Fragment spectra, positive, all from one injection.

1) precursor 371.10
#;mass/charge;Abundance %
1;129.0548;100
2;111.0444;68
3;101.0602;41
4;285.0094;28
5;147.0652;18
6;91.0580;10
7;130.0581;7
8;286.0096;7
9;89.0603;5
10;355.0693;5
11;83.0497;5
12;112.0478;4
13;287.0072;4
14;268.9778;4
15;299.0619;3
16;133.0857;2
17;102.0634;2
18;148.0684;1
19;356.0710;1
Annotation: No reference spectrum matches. No formula scored well. Small ions: 129.0548 C6H9O3+, 111.0444 C6H7O2+, 101.0602 C5H9O2+. tR 57.8 min.

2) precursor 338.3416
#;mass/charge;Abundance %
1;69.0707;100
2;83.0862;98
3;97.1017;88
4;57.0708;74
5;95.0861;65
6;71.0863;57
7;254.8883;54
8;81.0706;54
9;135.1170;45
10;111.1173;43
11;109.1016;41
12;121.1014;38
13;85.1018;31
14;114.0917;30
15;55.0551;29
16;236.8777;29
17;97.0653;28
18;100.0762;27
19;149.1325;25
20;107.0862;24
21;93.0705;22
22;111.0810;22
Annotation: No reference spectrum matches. No formula scored well. Small ions: 135.1170 C10H15+, 121.1014 C9H13+, 114.0917 C6H12NO+, 111.1173 C8H15+, 111.0810 C7H11O+, 109.1016 C8H13+, 107.0862 C8H11+, 100.0762 C5H10NO+, 97.1017 C7H13+, 97.0653 C6H9O+, 95.0861 C7H11+, 93.0705 C7H9+, 85.1018 C6H13+, 83.0862 C6H11+, 81.0706 C6H9+, 71.0863 C5H11+, 69.0707 C5H9+. tR 57.8 min.

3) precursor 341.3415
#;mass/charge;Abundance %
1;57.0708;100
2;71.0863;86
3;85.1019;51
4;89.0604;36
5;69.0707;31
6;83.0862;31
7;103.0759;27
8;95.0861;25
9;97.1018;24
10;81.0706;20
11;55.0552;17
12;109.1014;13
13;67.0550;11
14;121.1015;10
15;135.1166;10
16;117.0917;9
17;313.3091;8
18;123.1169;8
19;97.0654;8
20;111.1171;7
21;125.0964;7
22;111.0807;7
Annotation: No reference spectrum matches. No formula scored well. Small ions: 125.0964 C8H13O+, 123.1169 C9H15+, 121.1015 C9H13+, 117.0917 C6H13O2+, 111.1171 C8H15+, 111.0807 C7H11O+, 109.1014 C8H13+, 103.0759 C5H11O2+, 97.1018 C7H13+, 97.0654 C6H9O+, 95.0861 C7H11+, 89.0604 C4H9O2+, 85.1019 C6H13+, 83.0862 C6H11+, 81.0706 C6H9+, 71.0863 C5H11+, 69.0707 C5H9+, 67.0550 C5H7+. Commonly read as 89.0604 (polyethylene glycol unit), though other structures fit. tR 57.8 min.

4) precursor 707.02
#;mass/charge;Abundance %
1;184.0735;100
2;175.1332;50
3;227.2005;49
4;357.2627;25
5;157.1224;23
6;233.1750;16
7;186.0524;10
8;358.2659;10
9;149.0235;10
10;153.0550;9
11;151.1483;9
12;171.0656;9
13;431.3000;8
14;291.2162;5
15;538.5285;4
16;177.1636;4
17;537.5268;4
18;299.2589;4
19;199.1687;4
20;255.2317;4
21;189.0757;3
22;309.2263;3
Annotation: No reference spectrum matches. No formula scored well. Small ions: 153.0550 C8H9O3+, 151.1483 C11H19+. tR 57.8 min.

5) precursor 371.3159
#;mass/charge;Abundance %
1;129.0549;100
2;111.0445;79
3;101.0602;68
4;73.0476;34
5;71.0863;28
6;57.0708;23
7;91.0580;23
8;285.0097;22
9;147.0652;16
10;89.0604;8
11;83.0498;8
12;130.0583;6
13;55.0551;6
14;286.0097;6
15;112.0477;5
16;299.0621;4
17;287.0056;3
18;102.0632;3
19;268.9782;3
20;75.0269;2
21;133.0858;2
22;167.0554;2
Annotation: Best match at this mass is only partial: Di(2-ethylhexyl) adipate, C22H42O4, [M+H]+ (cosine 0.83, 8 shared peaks). No formula scored well. Small ions: 129.0549 C6H9O3+, 111.0445 C6H7O2+, 101.0602 C5H9O2+, 89.0604 C4H9O2+, 83.0498 C5H7O+, 71.0863 C5H11+. tR 57.9 min.

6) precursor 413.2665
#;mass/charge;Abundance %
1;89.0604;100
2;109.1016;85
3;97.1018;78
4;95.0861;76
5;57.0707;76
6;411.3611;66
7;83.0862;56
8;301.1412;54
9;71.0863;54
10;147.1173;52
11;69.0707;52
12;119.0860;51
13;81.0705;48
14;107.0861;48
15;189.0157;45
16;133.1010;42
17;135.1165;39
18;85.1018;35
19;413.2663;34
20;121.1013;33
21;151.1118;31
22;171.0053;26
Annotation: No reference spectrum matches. No formula scored well. Small ions: 147.1173 C11H15+, 121.1013 C9H13+, 119.0860 C9H11+, 109.1016 C8H13+, 107.0861 C8H11+, 97.1018 C7H13+, 95.0861 C7H11+, 89.0604 C4H9O2+, 85.1018 C6H13+, 83.0862 C6H11+, 81.0705 C6H9+, 71.0863 C5H11+, 69.0707 C5H9+. Commonly read as 89.0604 (polyethylene glycol unit), though other structures fit. tR 57.9 min.

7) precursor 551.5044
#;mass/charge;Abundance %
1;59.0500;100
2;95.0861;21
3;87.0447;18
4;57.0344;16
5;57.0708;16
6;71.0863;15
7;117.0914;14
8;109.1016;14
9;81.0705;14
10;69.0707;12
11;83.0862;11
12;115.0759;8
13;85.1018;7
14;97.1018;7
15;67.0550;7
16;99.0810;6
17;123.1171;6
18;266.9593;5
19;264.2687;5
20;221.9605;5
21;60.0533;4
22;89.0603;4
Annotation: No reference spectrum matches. No formula scored well. Small ions: 123.1171 C9H15+, 117.0914 C6H13O2+, 115.0759 C6H11O2+, 109.1016 C8H13+, 99.0810 C6H11O+, 97.1018 C7H13+, 95.0861 C7H11+, 87.0447 C4H7O2+, 85.1018 C6H13+, 83.0862 C6H11+, 81.0705 C6H9+, 71.0863 C5H11+, 69.0707 C5H9+, 67.0550 C5H7+. tR 57.9 min.

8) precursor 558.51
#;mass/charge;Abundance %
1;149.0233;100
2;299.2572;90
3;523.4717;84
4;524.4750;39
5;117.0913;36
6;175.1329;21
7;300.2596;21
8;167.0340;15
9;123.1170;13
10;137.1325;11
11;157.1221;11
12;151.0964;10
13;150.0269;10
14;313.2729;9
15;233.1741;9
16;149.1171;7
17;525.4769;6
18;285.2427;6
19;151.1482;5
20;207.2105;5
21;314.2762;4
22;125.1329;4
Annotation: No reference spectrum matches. No formula scored well. Small ions: 123.1170 C9H15+, 117.0913 C6H13O2+. tR 57.9 min.

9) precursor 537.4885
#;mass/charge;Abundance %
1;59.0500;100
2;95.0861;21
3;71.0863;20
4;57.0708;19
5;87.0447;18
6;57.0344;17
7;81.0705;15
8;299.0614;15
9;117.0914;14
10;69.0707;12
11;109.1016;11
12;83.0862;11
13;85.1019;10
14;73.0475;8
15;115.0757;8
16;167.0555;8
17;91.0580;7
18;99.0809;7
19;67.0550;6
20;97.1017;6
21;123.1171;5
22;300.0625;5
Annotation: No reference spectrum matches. No formula scored well. Small ions: 123.1171 C9H15+, 117.0914 C6H13O2+, 115.0757 C6H11O2+, 109.1016 C8H13+, 99.0809 C6H11O+, 97.1017 C7H13+, 95.0861 C7H11+, 87.0447 C4H7O2+, 85.1019 C6H13+, 83.0862 C6H11+, 81.0705 C6H9+, 71.0863 C5H11+, 69.0707 C5H9+, 67.0550 C5H7+, 59.0500 C3H7O+. tR 57.9 min.

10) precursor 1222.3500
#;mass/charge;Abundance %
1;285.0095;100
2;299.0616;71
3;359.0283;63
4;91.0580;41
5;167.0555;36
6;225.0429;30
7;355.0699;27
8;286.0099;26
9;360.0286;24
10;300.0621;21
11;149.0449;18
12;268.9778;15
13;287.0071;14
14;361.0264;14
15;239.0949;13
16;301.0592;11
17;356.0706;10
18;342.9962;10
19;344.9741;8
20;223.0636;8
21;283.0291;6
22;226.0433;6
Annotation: Reads as siloxane background ion. Estimated probability 0.95. tR 57.9 min.

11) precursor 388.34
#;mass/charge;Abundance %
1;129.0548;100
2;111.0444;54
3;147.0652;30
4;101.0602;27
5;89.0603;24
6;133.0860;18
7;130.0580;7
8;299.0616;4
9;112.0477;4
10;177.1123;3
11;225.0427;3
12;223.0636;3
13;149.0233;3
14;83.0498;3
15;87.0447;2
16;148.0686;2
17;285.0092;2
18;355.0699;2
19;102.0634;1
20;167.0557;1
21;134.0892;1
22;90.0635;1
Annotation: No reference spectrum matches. No formula scored well. Small ions: 129.0548 C6H9O3+, 111.0444 C6H7O2+, 101.0602 C5H9O2+, 89.0603 C4H9O2+. Commonly read as 89.0603 (polyethylene glycol unit), though other structures fit. tR 57.9 min.

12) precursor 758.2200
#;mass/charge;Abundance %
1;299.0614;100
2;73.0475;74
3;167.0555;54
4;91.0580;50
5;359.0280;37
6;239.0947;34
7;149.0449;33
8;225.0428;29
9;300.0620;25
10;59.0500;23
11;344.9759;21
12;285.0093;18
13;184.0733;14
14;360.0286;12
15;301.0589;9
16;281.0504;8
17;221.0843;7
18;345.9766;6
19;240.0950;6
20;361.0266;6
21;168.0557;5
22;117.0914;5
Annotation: Reads as siloxane background ion. Estimated probability 0.95. tR 57.9 min.

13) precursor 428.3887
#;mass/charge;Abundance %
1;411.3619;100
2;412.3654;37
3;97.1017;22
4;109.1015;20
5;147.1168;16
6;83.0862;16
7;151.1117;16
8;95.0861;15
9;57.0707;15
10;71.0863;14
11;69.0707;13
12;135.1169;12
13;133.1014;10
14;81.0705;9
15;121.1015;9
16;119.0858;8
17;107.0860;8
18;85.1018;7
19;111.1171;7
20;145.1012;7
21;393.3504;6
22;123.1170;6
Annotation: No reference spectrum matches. No formula scored well. Small ions: 123.1170 C9H15+, 121.1015 C9H13+, 119.0858 C9H11+, 111.1171 C8H15+, 109.1015 C8H13+, 107.0860 C8H11+, 97.1017 C7H13+, 95.0861 C7H11+, 85.1018 C6H13+, 83.0862 C6H11+, 81.0705 C6H9+, 71.0863 C5H11+, 69.0707 C5H9+. tR 58.0 min.

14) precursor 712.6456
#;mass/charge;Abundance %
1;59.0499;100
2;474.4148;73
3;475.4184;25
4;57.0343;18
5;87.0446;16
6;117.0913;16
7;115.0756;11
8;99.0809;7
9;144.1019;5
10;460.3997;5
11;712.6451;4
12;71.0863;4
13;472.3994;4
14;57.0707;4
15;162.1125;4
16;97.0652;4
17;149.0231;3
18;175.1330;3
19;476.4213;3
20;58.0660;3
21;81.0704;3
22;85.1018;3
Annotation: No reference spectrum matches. No formula scored well. Small ions: 117.0913 C6H13O2+, 115.0756 C6H11O2+, 99.0809 C6H11O+, 87.0446 C4H7O2+, 59.0499 C3H7O+, 57.0343 C3H5O+. tR 58.0 min.

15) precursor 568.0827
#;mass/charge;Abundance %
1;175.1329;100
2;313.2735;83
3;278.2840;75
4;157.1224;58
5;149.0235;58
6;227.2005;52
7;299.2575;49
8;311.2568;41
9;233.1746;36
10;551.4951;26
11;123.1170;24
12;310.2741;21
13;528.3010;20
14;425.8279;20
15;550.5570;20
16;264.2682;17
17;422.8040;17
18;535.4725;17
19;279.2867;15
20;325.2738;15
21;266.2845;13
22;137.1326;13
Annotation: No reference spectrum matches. No formula scored well. Small ions: 137.1326 C10H17+, 123.1170 C9H15+. tR 58.0 min.

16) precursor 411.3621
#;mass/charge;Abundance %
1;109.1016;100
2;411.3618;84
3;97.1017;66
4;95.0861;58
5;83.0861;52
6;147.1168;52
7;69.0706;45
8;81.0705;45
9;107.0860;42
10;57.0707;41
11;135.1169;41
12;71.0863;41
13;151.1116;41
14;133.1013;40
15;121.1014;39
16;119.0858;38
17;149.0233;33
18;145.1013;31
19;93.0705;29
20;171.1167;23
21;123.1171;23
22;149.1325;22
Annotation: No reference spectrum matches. No formula scored well. Small ions: 123.1171 C9H15+, 121.1014 C9H13+, 119.0858 C9H11+, 109.1016 C8H13+, 107.0860 C8H11+, 97.1017 C7H13+, 95.0861 C7H11+, 93.0705 C7H9+, 83.0861 C6H11+, 81.0705 C6H9+, 71.0863 C5H11+, 69.0706 C5H9+. tR 58.0 min.

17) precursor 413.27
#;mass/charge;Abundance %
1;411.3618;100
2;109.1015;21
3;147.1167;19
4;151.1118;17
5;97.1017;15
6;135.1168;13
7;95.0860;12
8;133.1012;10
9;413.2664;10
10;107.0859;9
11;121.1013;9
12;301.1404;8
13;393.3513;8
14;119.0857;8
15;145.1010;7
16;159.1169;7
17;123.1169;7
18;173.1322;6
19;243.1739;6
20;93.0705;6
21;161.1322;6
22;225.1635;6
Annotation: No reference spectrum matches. No formula scored well. Small ions: 123.1169 C9H15+, 121.1013 C9H13+, 119.0857 C9H11+, 109.1015 C8H13+, 107.0859 C8H11+, 97.1017 C7H13+, 95.0860 C7H11+, 93.0705 C7H9+. tR 58.1 min.

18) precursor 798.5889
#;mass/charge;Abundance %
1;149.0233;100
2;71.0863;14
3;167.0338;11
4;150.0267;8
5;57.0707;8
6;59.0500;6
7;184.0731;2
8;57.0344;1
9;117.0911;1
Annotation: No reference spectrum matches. No formula scored well. Small ions: 71.0863 C5H11+, 59.0500 C3H7O+, 57.0707 C4H9+. tR 58.1 min.

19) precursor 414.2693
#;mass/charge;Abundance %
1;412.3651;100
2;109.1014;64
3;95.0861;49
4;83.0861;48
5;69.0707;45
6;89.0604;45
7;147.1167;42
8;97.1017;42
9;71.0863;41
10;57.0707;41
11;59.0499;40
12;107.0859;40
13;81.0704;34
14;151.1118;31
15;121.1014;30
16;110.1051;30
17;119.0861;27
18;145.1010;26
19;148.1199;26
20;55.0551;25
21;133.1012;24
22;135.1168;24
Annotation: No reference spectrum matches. No formula scored well. Small ions: 121.1014 C9H13+, 119.0861 C9H11+, 109.1014 C8H13+, 107.0859 C8H11+, 97.1017 C7H13+, 95.0861 C7H11+, 89.0604 C4H9O2+, 83.0861 C6H11+, 81.0704 C6H9+, 71.0863 C5H11+, 69.0707 C5H9+, 59.0499 C3H7O+, 57.0707 C4H9+. Commonly read as 89.0604 (polyethylene glycol unit), though other structures fit. tR 58.1 min.

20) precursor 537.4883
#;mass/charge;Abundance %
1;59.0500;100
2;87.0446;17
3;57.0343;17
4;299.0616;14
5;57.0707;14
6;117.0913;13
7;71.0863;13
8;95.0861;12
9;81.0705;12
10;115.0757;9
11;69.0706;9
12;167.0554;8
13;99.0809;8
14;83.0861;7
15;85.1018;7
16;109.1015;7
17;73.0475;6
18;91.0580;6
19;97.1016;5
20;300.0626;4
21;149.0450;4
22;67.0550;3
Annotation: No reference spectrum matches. No formula scored well. Small ions: 117.0913 C6H13O2+, 115.0757 C6H11O2+, 109.1015 C8H13+, 99.0809 C6H11O+, 95.0861 C7H11+, 87.0446 C4H7O2+, 85.1018 C6H13+, 83.0861 C6H11+, 81.0705 C6H9+, 71.0863 C5H11+, 69.0706 C5H9+, 59.0500 C3H7O+. tR 58.1 min.

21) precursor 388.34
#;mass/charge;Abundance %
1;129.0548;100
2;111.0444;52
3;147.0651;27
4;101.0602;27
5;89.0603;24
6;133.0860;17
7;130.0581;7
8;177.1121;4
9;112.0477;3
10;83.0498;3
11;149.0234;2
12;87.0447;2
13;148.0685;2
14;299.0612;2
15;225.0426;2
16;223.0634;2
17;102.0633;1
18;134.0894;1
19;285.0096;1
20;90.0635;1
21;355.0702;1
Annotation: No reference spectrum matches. No formula scored well. Small ions: 111.0444 C6H7O2+, 101.0602 C5H9O2+, 89.0603 C4H9O2+. Commonly read as 89.0603 (polyethylene glycol unit), though other structures fit. tR 58.1 min.

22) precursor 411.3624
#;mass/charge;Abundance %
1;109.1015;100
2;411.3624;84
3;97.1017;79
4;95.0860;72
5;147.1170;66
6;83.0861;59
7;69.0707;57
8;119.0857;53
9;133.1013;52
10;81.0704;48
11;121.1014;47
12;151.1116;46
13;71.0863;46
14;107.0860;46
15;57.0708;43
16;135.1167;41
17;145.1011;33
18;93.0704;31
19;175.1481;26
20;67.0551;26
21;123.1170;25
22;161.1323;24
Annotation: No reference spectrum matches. No formula scored well. Small ions: 147.1170 C11H15+, 123.1170 C9H15+, 121.1014 C9H13+, 119.0857 C9H11+, 109.1015 C8H13+, 107.0860 C8H11+, 97.1017 C7H13+, 95.0860 C7H11+, 93.0704 C7H9+, 83.0861 C6H11+, 81.0704 C6H9+, 71.0863 C5H11+, 69.0707 C5H9+, 67.0551 C5H7+. tR 58.2 min.

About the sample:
Source: Theonella swinhoei
Acquired on: Q Exactive
Material: whole sponge
Strain: yellow chemotype
Data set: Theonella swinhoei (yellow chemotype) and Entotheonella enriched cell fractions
